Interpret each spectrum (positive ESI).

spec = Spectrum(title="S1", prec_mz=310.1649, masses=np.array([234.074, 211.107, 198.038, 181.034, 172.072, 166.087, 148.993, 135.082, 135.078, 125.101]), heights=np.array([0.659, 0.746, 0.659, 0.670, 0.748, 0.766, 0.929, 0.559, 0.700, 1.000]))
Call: Ion formula C16H24NO5+; adduct and structure open. A better scan would help confirm this. Much of the strong signal is not assigned to this ion. RT = 131 s CE 15.

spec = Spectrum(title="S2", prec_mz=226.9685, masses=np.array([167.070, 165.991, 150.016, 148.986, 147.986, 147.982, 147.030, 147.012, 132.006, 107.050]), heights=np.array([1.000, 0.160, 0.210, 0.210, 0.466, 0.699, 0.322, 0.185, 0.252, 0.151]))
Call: Precursor loses SO3 to 147.012. RT = 168 s CE 15.

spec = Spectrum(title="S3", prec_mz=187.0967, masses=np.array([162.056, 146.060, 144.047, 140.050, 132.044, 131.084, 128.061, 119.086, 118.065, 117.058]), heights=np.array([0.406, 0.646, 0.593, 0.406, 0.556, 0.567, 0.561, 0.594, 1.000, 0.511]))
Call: Best ion formula, uncertain: C9H15O4+. May be an in-source fragment. Much of the strong signal is not assigned to this ion. RT = 130 s CE 15.

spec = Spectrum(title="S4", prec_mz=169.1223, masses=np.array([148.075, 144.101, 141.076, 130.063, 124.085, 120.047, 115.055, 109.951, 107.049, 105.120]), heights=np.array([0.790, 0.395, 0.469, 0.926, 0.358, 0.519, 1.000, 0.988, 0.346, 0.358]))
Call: Best ion formula, uncertain: C10H17O2+. Much of the strong signal is not assigned to this ion. RT = 152 s CE 15.

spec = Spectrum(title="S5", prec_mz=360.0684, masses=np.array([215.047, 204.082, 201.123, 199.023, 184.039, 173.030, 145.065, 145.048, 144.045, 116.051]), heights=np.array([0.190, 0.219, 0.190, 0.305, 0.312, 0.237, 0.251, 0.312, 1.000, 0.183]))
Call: Precursor loses C6H8O6 to 184.039. RT = 147 s CE 15.

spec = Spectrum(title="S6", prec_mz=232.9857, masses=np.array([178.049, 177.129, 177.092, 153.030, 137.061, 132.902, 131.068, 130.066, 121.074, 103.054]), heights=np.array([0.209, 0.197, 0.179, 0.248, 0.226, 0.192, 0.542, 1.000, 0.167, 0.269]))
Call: Precursor loses SO3 to 153.030. RT = 167 s CE 15.

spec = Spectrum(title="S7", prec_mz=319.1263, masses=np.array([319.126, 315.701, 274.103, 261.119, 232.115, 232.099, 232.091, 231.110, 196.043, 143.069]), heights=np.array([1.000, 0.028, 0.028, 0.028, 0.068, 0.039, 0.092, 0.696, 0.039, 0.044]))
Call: Best ion formula, uncertain: C14H20N2NaO5+. Another ion of the same compound would help confirm this. RT = 159 s CE 15.
Peak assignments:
- m/z 319.126 C14H20N2NaO5+ (precursor)
- m/z 274.103 C13H17NNaO4+
- m/z 232.099 C13H14NO3+
- m/z 231.110 C11H16N2NaO2+
- m/z 143.069 C7H11O3+

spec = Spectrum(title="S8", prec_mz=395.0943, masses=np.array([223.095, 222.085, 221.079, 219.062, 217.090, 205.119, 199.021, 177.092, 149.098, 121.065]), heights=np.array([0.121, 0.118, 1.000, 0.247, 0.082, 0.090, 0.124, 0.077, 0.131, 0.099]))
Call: Best ion formula, uncertain: C16H20NaO10+. A better scan would help confirm this. RT = 131 s CE 15.
Peak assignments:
- m/z 223.095 C10H16NaO4+
- m/z 219.062 C10H12NaO4+
- m/z 199.021 C6H8NaO6+
- m/z 177.092 C11H13O2+
- m/z 121.065 C8H9O+

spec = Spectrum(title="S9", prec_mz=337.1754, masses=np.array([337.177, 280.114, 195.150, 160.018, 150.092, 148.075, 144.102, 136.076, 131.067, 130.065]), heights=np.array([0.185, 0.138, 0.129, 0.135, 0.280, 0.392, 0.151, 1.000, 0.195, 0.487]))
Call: Best ion formula, uncertain: C17H25N2O5+. Another ion of the same compound would help confirm this. RT = 155 s CE 15.
Peak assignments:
- m/z 337.177 C17H25N2O5+ (precursor)
- m/z 195.150 C11H19N2O+
- m/z 150.092 C9H12NO+
- m/z 148.075 C9H10NO+
- m/z 144.102 C7H14NO2+
- m/z 136.076 C8H10NO+
- m/z 130.065 C9H8N+

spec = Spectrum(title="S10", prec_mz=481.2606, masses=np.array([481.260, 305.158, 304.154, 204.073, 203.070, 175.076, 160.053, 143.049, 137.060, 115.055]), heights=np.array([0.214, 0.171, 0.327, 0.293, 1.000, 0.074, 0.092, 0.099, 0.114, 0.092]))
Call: Tentatively decaethylene glycol, OCCOCCOCCOCCOCCOCCOCCOCCOCCOCCO or a related isomer (C20H42O11, [M+Na]+). Another ion of the same compound would help confirm this. RT = 147 s CE 15.
Peak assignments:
- m/z 481.260 C20H42NaO11+ (precursor)
- m/z 305.158 C12H26NaO7+
- m/z 203.070 C12H11O3+
- m/z 175.076 C11H11O2+
- m/z 143.049 C10H7O+
- m/z 137.060 C8H9O2+
- m/z 115.055 C9H7+

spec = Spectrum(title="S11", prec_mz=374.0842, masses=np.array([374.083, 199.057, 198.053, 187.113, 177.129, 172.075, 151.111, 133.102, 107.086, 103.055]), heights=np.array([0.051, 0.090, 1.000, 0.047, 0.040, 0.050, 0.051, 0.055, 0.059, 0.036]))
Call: Precursor loses C6H8O6 to 198.053. By mass alone: 133.102 C10H13+, 107.086 C8H11+. RT = 160 s CE 15.

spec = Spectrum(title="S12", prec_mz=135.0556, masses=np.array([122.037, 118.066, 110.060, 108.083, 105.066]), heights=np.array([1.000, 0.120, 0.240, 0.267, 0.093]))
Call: Ion formula C7H7N2O+; adduct and structure open. A better scan would help confirm this. Much of the strong signal is not assigned to this ion. RT = 127 s CE 15.

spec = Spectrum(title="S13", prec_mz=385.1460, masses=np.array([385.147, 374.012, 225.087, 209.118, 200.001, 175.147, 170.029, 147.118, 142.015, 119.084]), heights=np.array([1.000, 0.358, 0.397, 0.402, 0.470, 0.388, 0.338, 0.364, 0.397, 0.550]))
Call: Best ion formula, uncertain: C16H26NaO9+. A better scan would help confirm this. RT = 148 s CE 15.

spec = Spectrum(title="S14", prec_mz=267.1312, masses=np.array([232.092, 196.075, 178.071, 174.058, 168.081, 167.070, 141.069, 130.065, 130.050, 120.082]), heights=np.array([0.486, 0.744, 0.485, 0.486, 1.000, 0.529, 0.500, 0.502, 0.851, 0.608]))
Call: By mass alone: 130.050 C5H8NO3+. RT = 156 s CE 15.

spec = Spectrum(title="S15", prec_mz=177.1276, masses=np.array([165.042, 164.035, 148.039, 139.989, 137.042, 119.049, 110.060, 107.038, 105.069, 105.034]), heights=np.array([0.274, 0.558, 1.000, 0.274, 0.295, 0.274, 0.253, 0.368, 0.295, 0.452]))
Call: Best ion formula, uncertain: C12H17O+. May be an in-source fragment. Much of the strong signal is not assigned to this ion. RT = 165 s CE 15.

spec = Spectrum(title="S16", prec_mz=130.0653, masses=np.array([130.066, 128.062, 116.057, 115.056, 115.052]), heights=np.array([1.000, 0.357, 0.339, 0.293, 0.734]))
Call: Ion formula C9H8N+; adduct and structure open. A better scan would help confirm this. Much of the strong signal is not assigned to this ion. RT = 165 s CE 15.

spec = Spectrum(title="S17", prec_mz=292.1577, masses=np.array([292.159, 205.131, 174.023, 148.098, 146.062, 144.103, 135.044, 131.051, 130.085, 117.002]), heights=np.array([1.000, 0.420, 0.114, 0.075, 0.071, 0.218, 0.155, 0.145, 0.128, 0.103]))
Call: By mass alone: 144.103 C7H14NO2+. Ranked ion formulas (unconfirmed): C13H26NO4S+, score 0.44. RT = 142 s CE 15.

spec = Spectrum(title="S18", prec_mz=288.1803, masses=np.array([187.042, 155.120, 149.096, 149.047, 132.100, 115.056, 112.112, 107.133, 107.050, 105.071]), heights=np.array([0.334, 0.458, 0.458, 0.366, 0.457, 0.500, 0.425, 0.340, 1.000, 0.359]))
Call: By mass alone: 112.112 C7H14N+. RT = 128 s CE 15.

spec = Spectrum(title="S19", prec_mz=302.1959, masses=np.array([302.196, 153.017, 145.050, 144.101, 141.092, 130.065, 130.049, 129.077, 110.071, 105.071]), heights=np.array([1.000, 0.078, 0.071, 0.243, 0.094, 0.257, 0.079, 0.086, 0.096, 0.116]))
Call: Tentatively the lipid CAR 8:1;O (C15H27NO5, [M+H]+). This spectrum alone may not be enough to confirm it. RT = 146 s CE 15.
Peak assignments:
- m/z 302.196 C15H28NO5+ (precursor)
- m/z 153.017 C7H5O4+
- m/z 145.050 C6H9O4+
- m/z 144.101 C7H14NO2+
- m/z 141.092 C8H13O2+
- m/z 130.065 C9H8N+
- m/z 130.049 C5H8NO3+
- m/z 105.071 C8H9+

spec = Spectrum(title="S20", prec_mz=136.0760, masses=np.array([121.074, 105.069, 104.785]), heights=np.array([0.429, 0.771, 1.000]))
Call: Best ion formula, uncertain: C8H10NO+. A better scan would help confirm this. RT = 138 s CE 15.

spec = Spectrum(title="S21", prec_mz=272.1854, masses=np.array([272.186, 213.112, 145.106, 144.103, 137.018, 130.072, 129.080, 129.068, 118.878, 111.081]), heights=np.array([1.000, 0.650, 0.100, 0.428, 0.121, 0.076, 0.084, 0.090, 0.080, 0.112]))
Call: Precursor loses C3H9N to 213.112. By mass alone: 144.103 C7H14NO2+. Ranked ion formulas (unconfirmed): C14H26NO4+, score 0.32. RT = 167 s CE 15.

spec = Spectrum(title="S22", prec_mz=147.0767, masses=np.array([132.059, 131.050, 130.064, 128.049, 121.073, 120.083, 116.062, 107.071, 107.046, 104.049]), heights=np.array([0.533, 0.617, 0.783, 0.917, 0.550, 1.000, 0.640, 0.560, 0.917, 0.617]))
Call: Best ion formula, uncertain: C5H11N2O3+. Another ion of the same compound would help confirm this. Much of the strong signal is not assigned to this ion. RT = 139 s CE 15.

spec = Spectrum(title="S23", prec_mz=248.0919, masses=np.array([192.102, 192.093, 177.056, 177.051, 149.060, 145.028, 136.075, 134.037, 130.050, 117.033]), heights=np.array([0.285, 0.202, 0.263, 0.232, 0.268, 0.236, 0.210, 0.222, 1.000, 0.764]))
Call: Best ion formula, uncertain: C13H14NO4+. RT = 138 s CE 15.

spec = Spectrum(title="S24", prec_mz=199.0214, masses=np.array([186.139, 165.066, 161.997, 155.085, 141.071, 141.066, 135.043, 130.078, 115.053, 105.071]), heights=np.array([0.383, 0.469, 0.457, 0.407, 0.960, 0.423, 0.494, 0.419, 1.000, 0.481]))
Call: Unknown. RT = 161 s CE 15.

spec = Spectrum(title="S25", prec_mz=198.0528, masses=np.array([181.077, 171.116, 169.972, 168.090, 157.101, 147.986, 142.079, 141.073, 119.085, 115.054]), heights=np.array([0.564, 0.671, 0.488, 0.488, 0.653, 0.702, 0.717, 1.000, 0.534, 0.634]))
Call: Ion formula C10H9NNaO2+; adduct and structure open. Another ion of the same compound would help confirm this. Much of the strong signal is not assigned to this ion. RT = 163 s CE 15.

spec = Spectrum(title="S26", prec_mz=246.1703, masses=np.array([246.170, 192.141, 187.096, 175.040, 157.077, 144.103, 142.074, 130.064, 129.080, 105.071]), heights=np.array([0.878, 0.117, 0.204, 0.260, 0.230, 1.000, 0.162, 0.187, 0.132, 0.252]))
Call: Best ion formula, uncertain: C12H24NO4+. RT = 129 s CE 15.
Peak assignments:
- m/z 246.170 C12H24NO4+ (precursor)
- m/z 187.096 C9H15O4+
- m/z 144.103 C7H14NO2+
- m/z 130.064 C9H8N+
- m/z 105.071 C8H9+

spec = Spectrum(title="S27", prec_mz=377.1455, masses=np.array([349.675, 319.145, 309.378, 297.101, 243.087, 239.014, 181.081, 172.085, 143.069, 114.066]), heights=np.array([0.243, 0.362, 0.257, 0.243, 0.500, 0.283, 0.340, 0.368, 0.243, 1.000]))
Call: Tentatively Riboflavin, Cc1cc2nc3c(=O)[nH]c(=O)nc-3n(CC(O)C(O)C(O)CO)c2cc1C (C17H20N4O6, [M+H]+). Likely class: Pteridines and derivatives. A better scan would help confirm this. RT = 136 s CE 15.
Peak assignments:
- m/z 181.081 C5H13N2O5+
- m/z 143.069 C7H11O3+
- m/z 114.066 C4H8N3O+
Structure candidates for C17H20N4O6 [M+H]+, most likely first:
- Riboflavin, Cc1cc2nc3c(=O)[nH]c(=O)nc-3n(CC(O)C(O)C(O)CO)c2cc1C, p=0.58
- Cc1cc2nc(-c3nnco3)c(=O)n(CC(O)C(O)C(O)CO)c2cc1C, p=0.11
- Cc1cc2nc3[nH]c(=O)n(CC(O)C(O)C(O)CO)c(=O)c3nc2cc1C, p=0.07
- not listed, p=0.24

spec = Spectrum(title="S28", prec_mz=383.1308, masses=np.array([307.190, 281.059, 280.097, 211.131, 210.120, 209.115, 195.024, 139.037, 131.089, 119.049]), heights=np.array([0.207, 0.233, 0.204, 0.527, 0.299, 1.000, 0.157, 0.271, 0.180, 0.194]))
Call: Ranked ion formulas (unconfirmed): C14H27N2O6S2+, score 0.11. RT = 144 s CE 15.

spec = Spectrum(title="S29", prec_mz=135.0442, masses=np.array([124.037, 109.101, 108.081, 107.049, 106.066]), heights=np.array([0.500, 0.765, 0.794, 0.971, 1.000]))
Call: Best ion formula, uncertain: C8H7O2+. Much of the strong signal is not assigned to this ion. RT = 156 s CE 15.

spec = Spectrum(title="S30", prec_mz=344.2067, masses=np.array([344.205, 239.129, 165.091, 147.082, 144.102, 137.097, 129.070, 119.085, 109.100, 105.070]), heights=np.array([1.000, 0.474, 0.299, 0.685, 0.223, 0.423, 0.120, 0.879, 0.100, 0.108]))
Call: Tentatively the lipid CAR 10:2;O2 (C17H29NO6, [M+H]+). A better scan would help confirm this. RT = 168 s CE 15.
Peak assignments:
- m/z 344.205 C17H30NO6+ (precursor)
- m/z 239.129 C13H19O4+
- m/z 165.091 C10H13O2+
- m/z 144.102 C7H14NO2+
- m/z 137.097 C9H13O+
- m/z 129.070 C10H9+
- m/z 119.085 C9H11+
- m/z 109.100 C8H13+
- m/z 105.070 C8H9+

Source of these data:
Mass spectrometer: Waters SYNAPT G2-S
